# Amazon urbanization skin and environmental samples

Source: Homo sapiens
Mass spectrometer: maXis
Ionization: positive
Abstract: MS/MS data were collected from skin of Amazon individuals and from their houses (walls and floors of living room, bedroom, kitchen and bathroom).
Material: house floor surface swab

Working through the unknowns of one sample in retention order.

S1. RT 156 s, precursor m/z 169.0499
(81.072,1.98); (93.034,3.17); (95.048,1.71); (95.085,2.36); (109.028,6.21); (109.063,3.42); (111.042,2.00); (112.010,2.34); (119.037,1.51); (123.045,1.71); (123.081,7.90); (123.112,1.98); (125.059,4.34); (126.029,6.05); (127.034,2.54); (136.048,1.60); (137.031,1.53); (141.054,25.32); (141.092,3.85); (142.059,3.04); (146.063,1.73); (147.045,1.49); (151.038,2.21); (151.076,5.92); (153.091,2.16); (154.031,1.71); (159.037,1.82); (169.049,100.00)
C8H9O4+; most likely C8H8O4 as [M+H]+. No structure assigned. Estimated probability 0.70.
Fragment ions: m/z 93.034 C6H5O+; m/z 95.048 C6H7O+; m/z 109.028 C6H5O2+; m/z 123.045 C7H7O2+; m/z 125.059 C7H9O2+; m/z 141.054 C7H9O3+; m/z 151.038 C8H7O3+; m/z 169.049 C8H9O4+ precursor

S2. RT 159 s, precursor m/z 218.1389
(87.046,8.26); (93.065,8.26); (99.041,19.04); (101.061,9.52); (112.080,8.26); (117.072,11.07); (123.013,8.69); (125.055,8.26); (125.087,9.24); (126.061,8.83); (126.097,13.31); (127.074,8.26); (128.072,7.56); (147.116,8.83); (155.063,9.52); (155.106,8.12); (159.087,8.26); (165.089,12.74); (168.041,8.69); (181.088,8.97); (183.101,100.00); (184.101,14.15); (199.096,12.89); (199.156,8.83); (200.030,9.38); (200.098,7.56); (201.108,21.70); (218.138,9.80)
The ion is C10H20NO4+.

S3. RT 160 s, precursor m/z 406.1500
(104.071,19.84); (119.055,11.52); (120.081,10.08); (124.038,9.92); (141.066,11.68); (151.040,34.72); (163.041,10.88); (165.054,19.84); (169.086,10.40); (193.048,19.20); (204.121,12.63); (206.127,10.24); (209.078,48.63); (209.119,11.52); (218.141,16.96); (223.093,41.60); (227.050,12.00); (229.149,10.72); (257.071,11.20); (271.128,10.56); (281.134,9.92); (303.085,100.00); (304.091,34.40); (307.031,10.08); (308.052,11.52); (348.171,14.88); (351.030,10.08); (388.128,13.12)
Low-mass fragments fit 141.066 C6H9N2O2+, 120.081 C8H10N+, 104.071 C4H10NO2+. No formula scored well. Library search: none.
